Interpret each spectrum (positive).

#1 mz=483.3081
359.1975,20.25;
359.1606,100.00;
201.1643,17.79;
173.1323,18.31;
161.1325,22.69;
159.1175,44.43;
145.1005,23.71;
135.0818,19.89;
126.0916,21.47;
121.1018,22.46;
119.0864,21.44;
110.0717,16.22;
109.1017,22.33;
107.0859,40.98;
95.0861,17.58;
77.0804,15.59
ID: By mass alone: 161.1325 C12H17+, 159.1175 C12H15+, 126.0916 C7H12NO+, 121.1018 C9H13+, 110.0717 C5H8N3+, 109.1017 C8H13+, 107.0859 C8H11+, 95.0861 C7H11+. Observed at 4.0 min.

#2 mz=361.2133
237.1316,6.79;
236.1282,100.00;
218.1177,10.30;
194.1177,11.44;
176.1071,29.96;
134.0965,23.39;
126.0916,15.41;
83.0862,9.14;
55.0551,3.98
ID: Ion formula probably C23H30NaO2+. This ion alone may not settle the call. Some main peaks are unassigned, so the spectrum may be mixed. Observed at 4.1 min.

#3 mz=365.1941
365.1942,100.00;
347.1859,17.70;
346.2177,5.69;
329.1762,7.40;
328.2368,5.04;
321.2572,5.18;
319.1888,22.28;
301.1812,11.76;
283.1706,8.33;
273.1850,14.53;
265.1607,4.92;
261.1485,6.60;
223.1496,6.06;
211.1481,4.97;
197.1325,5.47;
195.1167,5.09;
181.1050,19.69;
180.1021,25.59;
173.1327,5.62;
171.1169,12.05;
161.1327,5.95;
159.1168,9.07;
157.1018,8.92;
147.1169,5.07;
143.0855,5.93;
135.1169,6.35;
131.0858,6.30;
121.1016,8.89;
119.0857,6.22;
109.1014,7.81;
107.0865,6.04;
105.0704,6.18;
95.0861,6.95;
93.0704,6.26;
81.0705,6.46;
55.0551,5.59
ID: Ion formula probably C18H30NaO6+. This ion alone may not settle the call. (p = 0.50). Observed at 4.1 min.
Peak assignments: 55.0551 = C4H7+; 81.0705 = C6H9+; 93.0704 = C7H9+; 95.0861 = C7H11+; 105.0704 = C8H9+; 107.0865 = C8H11+; 109.1014 = C8H13+; 119.0857 = C9H11+; 121.1016 = C9H13+; 131.0858 = C10H11+; 135.1169 = C10H15+; 143.0855 = C11H11+; 147.1169 = C11H15+; 157.1018 = C12H13+; 159.1168 = C12H15+; 161.1327 = C12H17+; 171.1169 = C13H15+; 173.1327 = C13H17+; 195.1167 = C15H15+; 197.1325 = C15H17+; 211.1481 = C16H19+; 223.1496 = C17H19+; 261.1485 = C16H21O3+; 273.1850 = C18H25O2+ loss of H5NaO4; 319.1888 = C17H28NaO4+ loss of CH2O2; 365.1942 = precursor

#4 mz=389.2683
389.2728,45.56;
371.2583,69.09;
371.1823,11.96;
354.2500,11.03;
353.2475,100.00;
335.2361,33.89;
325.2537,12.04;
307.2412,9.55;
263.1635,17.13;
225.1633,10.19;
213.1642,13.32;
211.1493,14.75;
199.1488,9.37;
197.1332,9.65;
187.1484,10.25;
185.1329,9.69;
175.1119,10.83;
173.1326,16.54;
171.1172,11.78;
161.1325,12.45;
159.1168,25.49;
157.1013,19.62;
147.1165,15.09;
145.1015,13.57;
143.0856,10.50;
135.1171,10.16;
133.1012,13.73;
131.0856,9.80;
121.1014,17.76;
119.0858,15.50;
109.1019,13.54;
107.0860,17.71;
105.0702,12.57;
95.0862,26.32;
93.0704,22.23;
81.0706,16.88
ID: [M+H-2H2O]+ of C24H40O6; probably CC(CCC(=O)O)C1CCC2C3C(O)C(O)C4CC(O)CCC4(C)C3CC(O)C12C or a near isomer. Class: Steroids and steroid derivatives. (p = 0.82). Observed at 4.1 min.
Peak assignments: 81.0706 = C6H9+; 93.0704 = C7H9+; 95.0862 = C7H11+; 105.0702 = C8H9+; 107.0860 = C8H11+; 109.1019 = C8H13+; 119.0858 = C9H11+; 121.1014 = C9H13+; 131.0856 = C10H11+; 133.1012 = C10H13+; 135.1171 = C10H15+; 143.0856 = C11H11+; 145.1015 = C11H13+; 147.1165 = C11H15+; 157.1013 = C12H13+; 159.1168 = C12H15+; 161.1325 = C12H17+; 171.1172 = C13H15+; 173.1326 = C13H17+; 175.1119 = C12H15O+; 185.1329 = C14H17+; 187.1484 = C14H19+; 197.1332 = C15H17+; 199.1488 = C15H19+; 211.1493 = C16H19+; 213.1642 = C16H21+; 325.2537 = C23H33O+ loss of CH2O2 + H2O; 353.2475 = C24H33O2+ loss of 2 H2O; 371.2583 = C24H35O3+ loss of H2O; 389.2728 = precursor
Chance of each structure: 3beta,7alpha,12alpha-Trihydroxychol-5-en-24-oic Acid, CC(CCC(=O)O)C1CCC2C3C(O)C=C4CC(O)CCC4(C)C3CC(O)C12C as [M+H-H2O]+ 0.11; CC(CCC(=O)O)C1CCC2C3C(O)C(O)C4CC(O)CCC4(C)C3CC(O)C12C as [M+H-2H2O]+ 0.05; CC(CCC(=O)O)C1CCC2C3C(=O)C(O)C4CC(O)CCC4(C)C3CCC12C as [M+H-H2O]+ 0.04; none of these 0.80

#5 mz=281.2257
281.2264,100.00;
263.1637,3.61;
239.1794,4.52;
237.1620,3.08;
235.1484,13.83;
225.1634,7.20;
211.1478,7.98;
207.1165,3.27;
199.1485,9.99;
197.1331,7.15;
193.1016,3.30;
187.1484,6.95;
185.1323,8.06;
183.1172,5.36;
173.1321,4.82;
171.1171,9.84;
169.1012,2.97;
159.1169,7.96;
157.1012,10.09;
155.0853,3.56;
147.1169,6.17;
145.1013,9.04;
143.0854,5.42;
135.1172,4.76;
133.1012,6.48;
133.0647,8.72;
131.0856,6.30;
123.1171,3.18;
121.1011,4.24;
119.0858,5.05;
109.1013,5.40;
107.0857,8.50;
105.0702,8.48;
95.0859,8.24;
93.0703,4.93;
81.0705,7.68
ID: Ion formula probably C21H29+. (p = 0.70). Observed at 4.1 min.
Peak assignments: 81.0705 = C6H9+; 93.0703 = C7H9+; 95.0859 = C7H11+; 105.0702 = C8H9+; 107.0857 = C8H11+; 109.1013 = C8H13+; 119.0858 = C9H11+; 121.1011 = C9H13+; 123.1171 = C9H15+; 131.0856 = C10H11+; 133.1012 = C10H13+; 135.1172 = C10H15+; 143.0854 = C11H11+; 145.1013 = C11H13+; 147.1169 = C11H15+; 155.0853 = C12H11+; 157.1012 = C12H13+; 159.1169 = C12H15+; 169.1012 = C13H13+; 171.1171 = C13H15+; 173.1321 = C13H17+; 183.1172 = C14H15+ loss of C7H14; 185.1323 = C14H17+ loss of C7H12; 187.1484 = C14H19+ loss of C7H10; 197.1331 = C15H17+ loss of C6H12; 199.1485 = C15H19+ loss of C6H10; 211.1478 = C16H19+ loss of C5H10; 225.1634 = C17H21+ loss of C4H8; 239.1794 = C18H23+ loss of C3H6; 281.2264 = precursor

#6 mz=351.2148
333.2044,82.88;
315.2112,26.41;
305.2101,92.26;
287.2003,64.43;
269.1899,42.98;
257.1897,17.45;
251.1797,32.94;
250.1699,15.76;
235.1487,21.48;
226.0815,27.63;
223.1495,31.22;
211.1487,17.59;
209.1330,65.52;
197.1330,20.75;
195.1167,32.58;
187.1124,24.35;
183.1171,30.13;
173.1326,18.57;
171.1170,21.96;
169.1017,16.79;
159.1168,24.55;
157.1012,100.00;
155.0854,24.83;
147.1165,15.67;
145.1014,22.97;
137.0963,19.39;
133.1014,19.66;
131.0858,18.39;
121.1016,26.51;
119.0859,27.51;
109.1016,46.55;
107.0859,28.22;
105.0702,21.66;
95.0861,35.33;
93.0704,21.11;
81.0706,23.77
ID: Losses from the precursor: H2O to 333.2044, CH2O2 to 305.2101, CH2O2 + H2O to 287.2003. By mass alone: 173.1326 C13H17+, 171.1170 C13H15+, 169.1017 C13H13+, 159.1168 C12H15+, 157.1012 C12H13+, 145.1014 C11H13+, 137.0963 C9H13O+, 133.1014 C10H13+, 131.0858 C10H11+, 121.1016 C9H13+, 119.0859 C9H11+, 109.1016 C8H13+, 107.0859 C8H11+, 105.0702 C8H9+, 95.0861 C7H11+, 93.0704 C7H9+. Observed at 4.1 min.

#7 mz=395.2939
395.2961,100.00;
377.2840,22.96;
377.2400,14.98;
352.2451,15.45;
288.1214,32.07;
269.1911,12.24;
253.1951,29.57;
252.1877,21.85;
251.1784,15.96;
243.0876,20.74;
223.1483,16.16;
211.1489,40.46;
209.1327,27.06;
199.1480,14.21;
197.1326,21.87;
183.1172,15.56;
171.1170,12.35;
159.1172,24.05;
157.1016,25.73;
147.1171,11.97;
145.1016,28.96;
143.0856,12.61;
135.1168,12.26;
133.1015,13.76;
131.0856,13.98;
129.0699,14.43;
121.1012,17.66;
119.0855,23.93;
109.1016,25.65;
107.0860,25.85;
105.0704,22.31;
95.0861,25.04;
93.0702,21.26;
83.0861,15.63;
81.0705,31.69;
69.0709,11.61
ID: Likely formula C27H42O4 ([M+H-2H2O]+, ion C27H39O2+). Class: Steroids and steroid derivatives. (p = 0.81). Observed at 4.1 min.
Peak assignments: 69.0709 = C5H9+; 81.0705 = C6H9+; 83.0861 = C6H11+; 93.0702 = C7H9+; 95.0861 = C7H11+; 105.0704 = C8H9+; 107.0860 = C8H11+; 109.1016 = C8H13+; 119.0855 = C9H11+; 121.1012 = C9H13+; 129.0699 = C10H9+; 131.0856 = C10H11+; 133.1015 = C10H13+; 135.1168 = C10H15+; 143.0856 = C11H11+; 145.1016 = C11H13+; 147.1171 = C11H15+; 157.1016 = C12H13+; 159.1172 = C12H15+; 171.1170 = C13H15+; 183.1172 = C14H15+; 197.1326 = C15H17+; 199.1480 = C15H19+; 209.1327 = C16H17+; 211.1489 = C16H19+; 223.1483 = C17H19+; 252.1877 = C19H24+•; 253.1951 = C19H25+; 269.1911 = C19H25O+; 377.2840 = C27H37O+ loss of H2O; 395.2961 = precursor

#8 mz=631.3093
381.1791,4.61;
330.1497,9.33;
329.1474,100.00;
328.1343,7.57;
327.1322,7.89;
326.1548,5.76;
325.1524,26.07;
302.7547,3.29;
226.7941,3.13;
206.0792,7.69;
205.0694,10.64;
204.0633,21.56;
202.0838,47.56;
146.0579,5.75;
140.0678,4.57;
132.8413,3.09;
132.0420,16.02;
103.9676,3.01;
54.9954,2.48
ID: Ion formula probably C33H44N4NaO7+. (p = 0.51). Observed at 4.2 min.
Peak assignments: 132.0420 = C6H7NNaO+; 146.0579 = C7H9NNaO+; 202.0838 = C10H13NNaO2+; 204.0633 = C9H11NNaO3+; 206.0792 = C9H13NNaO3+; 327.1322 = C16H20N2NaO4+; 328.1343 = C22H18NO2+; 381.1791 = C20H26N2NaO4+
Chance of each structure for C33H44N4O7 [M+Na]+: CCC1=C(C)C(Cc2[nH]c(Cc3[nH]c(CC4NC(=O)C(C)=C4CCO)c(C)c3CCC(=O)O)c(CCC(=O)O)c2C)NC1=O 0.25; none of these 0.75

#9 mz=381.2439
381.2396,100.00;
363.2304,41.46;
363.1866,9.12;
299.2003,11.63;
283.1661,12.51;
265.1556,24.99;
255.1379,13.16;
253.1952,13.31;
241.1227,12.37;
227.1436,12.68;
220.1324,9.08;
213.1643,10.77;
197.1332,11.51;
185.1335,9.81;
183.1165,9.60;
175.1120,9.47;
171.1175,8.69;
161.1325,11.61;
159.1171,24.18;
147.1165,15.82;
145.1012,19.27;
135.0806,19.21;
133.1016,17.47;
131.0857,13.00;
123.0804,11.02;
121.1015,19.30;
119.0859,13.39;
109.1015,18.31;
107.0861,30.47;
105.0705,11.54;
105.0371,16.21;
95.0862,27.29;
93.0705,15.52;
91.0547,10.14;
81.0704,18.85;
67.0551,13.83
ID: By mass alone: 171.1175 C13H15+, 161.1325 C12H17+, 159.1171 C12H15+, 145.1012 C11H13+, 135.0806 C9H11O+, 133.1016 C10H13+, 131.0857 C10H11+, 123.0804 C8H11O+, 121.1015 C9H13+, 119.0859 C9H11+, 109.1015 C8H13+, 107.0861 C8H11+, 105.0705 C8H9+, 95.0862 C7H11+, 93.0705 C7H9+, 91.0547 C7H7+, 81.0704 C6H9+. Observed at 4.2 min.

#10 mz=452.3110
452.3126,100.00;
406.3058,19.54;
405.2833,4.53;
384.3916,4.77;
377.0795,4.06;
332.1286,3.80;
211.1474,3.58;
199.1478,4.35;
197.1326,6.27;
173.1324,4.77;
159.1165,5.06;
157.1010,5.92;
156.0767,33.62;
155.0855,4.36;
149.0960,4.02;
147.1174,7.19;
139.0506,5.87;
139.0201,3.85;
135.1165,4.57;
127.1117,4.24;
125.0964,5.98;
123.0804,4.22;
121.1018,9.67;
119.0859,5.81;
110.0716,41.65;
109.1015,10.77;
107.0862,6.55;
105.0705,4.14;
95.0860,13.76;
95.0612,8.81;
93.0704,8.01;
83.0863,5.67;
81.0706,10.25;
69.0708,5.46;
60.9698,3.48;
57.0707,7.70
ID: Ion formula probably C24H42N3O5+. (p = 0.55). Observed at 4.2 min.
Peak assignments: 57.0707 = C4H9+; 69.0708 = C5H9+; 81.0706 = C6H9+; 83.0863 = C6H11+; 93.0704 = C7H9+; 95.0612 = C5H7N2+; 95.0860 = C7H11+; 105.0705 = C8H9+; 107.0862 = C8H11+; 109.1015 = C8H13+; 110.0716 = C5H8N3+; 119.0859 = C9H11+; 121.1018 = C9H13+; 123.0804 = C8H11O+; 125.0964 = C8H13O+; 127.1117 = C8H15O+; 135.1165 = C10H15+; 139.0506 = C6H7N2O2+; 147.1174 = C11H15+; 149.0960 = C10H13O+; 155.0855 = C12H11+; 156.0767 = C6H10N3O2+; 157.1010 = C12H13+; 159.1165 = C12H15+; 173.1324 = C13H17+; 197.1326 = C15H17+; 199.1478 = C15H19+; 452.3126 = precursor

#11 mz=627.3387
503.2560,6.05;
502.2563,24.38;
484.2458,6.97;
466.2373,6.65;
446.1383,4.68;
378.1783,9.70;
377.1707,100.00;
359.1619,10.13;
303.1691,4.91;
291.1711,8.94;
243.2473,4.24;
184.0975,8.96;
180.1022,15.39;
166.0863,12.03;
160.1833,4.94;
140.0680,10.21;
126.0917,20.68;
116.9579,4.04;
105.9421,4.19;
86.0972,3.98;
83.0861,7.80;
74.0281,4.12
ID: Ion formula probably C33H47N4O8+. (p = 0.63). Observed at 4.3 min.
Peak assignments: 83.0861 = C6H11+; 126.0917 = C7H12NO+; 166.0863 = C9H12NO2+; 180.1022 = C10H14NO2+; 184.0975 = C9H14NO3+; 291.1711 = C16H23N2O3+; 359.1619 = C19H23N2O5+; 377.1707 = C19H25N2O6+; 484.2458 = C26H34N3O6+; 502.2563 = C26H36N3O7+; 503.2560 = C30H35N2O5+

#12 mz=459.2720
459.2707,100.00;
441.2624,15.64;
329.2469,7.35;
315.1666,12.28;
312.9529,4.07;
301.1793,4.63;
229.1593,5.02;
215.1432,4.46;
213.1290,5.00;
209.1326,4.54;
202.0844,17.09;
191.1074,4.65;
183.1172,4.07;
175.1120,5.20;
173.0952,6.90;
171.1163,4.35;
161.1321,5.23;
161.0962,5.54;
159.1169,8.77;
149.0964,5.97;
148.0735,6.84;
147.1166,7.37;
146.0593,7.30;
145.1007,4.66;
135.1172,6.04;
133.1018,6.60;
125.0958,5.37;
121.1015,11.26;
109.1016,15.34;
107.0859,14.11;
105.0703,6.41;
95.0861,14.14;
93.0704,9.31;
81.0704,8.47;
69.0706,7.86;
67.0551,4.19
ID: Losses from the precursor: H2O to 441.2624. By mass alone: 159.1169 C12H15+, 149.0964 C10H13O+, 135.1172 C10H15+, 133.1018 C10H13+, 121.1015 C9H13+, 109.1016 C8H13+, 107.0859 C8H11+, 105.0703 C8H9+, 95.0861 C7H11+, 93.0704 C7H9+, 81.0704 C6H9+. Observed at 4.3 min.

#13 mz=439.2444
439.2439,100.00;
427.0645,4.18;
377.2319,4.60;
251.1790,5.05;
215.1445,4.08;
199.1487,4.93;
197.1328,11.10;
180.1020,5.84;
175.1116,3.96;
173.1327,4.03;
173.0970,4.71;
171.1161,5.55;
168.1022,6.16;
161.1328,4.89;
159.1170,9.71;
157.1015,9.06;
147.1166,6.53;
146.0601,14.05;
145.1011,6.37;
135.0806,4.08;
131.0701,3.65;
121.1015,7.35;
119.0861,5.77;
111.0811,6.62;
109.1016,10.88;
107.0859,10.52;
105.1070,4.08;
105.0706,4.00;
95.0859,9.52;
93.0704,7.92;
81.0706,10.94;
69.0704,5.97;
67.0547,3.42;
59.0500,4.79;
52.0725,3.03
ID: By mass alone: 173.1327 C13H17+, 161.1328 C12H17+, 159.1170 C12H15+, 157.1015 C12H13+, 146.0601 C9H8NO+, 145.1011 C11H13+, 135.0806 C9H11O+, 131.0701 C6H11O3+, 121.1015 C9H13+, 119.0861 C9H11+, 111.0811 C7H11O+, 109.1016 C8H13+, 107.0859 C8H11+, 105.0706 C8H9+, 95.0859 C7H11+, 93.0704 C7H9+, 69.0704 C5H9+, 67.0547 C5H7+. Observed at 4.3 min.

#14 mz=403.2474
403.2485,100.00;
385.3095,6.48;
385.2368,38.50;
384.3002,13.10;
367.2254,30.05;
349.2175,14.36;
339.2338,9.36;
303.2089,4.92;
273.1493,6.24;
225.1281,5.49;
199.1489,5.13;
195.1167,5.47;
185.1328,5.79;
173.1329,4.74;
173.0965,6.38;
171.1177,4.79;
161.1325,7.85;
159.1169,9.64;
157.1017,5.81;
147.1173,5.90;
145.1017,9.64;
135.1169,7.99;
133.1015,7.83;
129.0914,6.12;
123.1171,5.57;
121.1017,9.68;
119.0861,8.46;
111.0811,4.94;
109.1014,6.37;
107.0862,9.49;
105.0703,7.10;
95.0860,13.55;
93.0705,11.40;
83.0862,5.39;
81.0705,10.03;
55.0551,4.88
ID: Likely formula C24H34O5 ([M+H]+, ion C24H35O5+). Class: Steroids and steroid derivatives. (p = 0.85). Observed at 4.3 min.
Peak assignments: 55.0551 = C4H7+; 81.0705 = C6H9+; 83.0862 = C6H11+; 93.0705 = C7H9+; 95.0860 = C7H11+; 105.0703 = C8H9+; 107.0862 = C8H11+; 109.1014 = C8H13+; 111.0811 = C7H11O+; 119.0861 = C9H11+; 121.1017 = C9H13+; 123.1171 = C9H15+; 129.0914 = C7H13O2+; 133.1015 = C10H13+; 135.1169 = C10H15+; 145.1017 = C11H13+; 147.1173 = C11H15+; 157.1017 = C12H13+; 159.1169 = C12H15+; 161.1325 = C12H17+; 171.1177 = C13H15+; 173.0965 = C12H13O+; 173.1329 = C13H17+; 185.1328 = C14H17+; 195.1167 = C15H15+; 199.1489 = C15H19+; 225.1281 = C16H17O+; 273.1493 = C17H21O3+; 349.2175 = C24H29O2+ loss of 3 H2O; 403.2485 = precursor
Chance of each structure for C24H34O5 [M+H]+: Dehydrocholic acid, CC(CCC(=O)O)C1CCC2C3C(=O)CC4CC(=O)CCC4(C)C3CC(=O)C12C 0.28; Gamabufotalin, CC12CCC(O)CC1CCC1C2C(O)CC2(C)C(c3ccc(=O)oc3)CCC12O 0.06; 3,12,15-Trioxo-5beta-cholan-24-oic Acid, CC(CCC(=O)O)C1CC(=O)C2C3CCC4CC(=O)CCC4(C)C3CC(=O)C12C 0.03; none of these 0.63

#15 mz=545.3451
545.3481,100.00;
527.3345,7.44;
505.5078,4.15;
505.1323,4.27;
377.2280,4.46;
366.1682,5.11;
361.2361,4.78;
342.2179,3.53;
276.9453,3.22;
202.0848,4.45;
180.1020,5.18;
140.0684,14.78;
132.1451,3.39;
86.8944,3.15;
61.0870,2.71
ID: The ion is C30H50NaO7+. A better scan would help confirm this. Observed at 4.4 min.

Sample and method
Source: Rattus norvegicus
MS platform: Q Exactive
Run details: material: feces; latitude and longitude as deposited: 42.06 N, 87.67 W; time: time point 2; strain: Sprague Dawley; treatment: control diet; extract: methanol-water methanol-water (1:1); method: C18 reverse phase, positive mode, Q Exactive
Title: ONR Primary - Stool and Plasma
Keywords: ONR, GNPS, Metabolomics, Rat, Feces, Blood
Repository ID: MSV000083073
